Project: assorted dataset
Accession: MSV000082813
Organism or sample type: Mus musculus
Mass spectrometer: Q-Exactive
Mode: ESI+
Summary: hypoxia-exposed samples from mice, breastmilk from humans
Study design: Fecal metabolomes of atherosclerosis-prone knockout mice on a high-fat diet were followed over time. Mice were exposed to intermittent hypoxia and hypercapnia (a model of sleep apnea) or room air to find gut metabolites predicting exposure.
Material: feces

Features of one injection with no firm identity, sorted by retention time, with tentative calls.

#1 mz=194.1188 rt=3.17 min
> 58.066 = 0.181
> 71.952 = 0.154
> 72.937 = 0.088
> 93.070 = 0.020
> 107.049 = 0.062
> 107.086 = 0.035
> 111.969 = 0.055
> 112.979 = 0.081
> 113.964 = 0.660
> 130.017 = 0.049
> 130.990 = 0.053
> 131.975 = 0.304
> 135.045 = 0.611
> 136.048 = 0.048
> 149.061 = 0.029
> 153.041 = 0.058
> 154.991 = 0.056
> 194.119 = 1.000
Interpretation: Tentative composition C11H16NO2+.

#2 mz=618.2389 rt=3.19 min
> 70.066 = 0.025
> 86.097 = 0.031
> 137.060 = 0.117 (C8H9O2+)
> 148.004 = 1.000 (C2H7NNaO3S+)
> 150.000 = 0.029
> 337.253 = 0.031
> 359.235 = 0.037
> 377.246 = 0.024
> 395.256 = 0.265
> 396.260 = 0.063
> 413.266 = 0.021
> 484.250 = 0.168
> 485.253 = 0.042
> 502.261 = 0.159
> 503.264 = 0.042
> 520.273 = 0.171 (C26H43NNaO6S+ loss of H2O4S)
> 521.276 = 0.068
> 538.284 = 0.044 (C26H45NNaO7S+ loss of SO3)
Interpretation: Tentatively 3-Sulfocholyltaurine, CC(CCC(=O)NCCS(=O)(=O)O)C1CCC2C3C(O)CC4CC(OS(=O)(=O)O)CCC4(C)C3CC(O)C12C or a related isomer (C26H45NO10S2, [M+Na]+).
Chance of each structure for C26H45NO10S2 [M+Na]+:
  3-Sulfocholyltaurine, CC(CCC(=O)NCCS(=O)(=O)O)C1CCC2C3C(O)CC4CC(OS(=O)(=O)O)CCC4(C)C3CC(O)C12C, p=0.14
  CC(CCC(=O)NCCS(=O)(=O)O)C1CCC2C3C(OS(=O)(=O)O)CC4CC(O)CCC4(C)C3CC(O)C12C, p=0.09
  CC(CCC(=O)NCCS(=O)(=O)O)C1CCC2C3C(OS(=O)(=O)O)C(O)C4CC(O)CCC4(C)C3CCC12C, p=0.07
  none of these, p=0.70

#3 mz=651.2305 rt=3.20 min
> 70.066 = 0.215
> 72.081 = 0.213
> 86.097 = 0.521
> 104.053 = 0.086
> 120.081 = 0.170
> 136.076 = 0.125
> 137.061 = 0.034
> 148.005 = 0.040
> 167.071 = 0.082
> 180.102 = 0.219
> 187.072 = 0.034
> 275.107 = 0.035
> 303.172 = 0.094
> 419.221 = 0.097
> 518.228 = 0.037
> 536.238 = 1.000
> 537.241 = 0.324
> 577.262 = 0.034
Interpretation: Small ions: 136.076 C8H10NO+, 120.081 C8H10N+, 86.097 C5H12N+, 72.081 C4H10N+, 70.066 C4H8N+. Possible markers: 120.081 (phenylalanine immonium), 86.097 (leucine or isoleucine immonium), 70.066 (proline immonium).
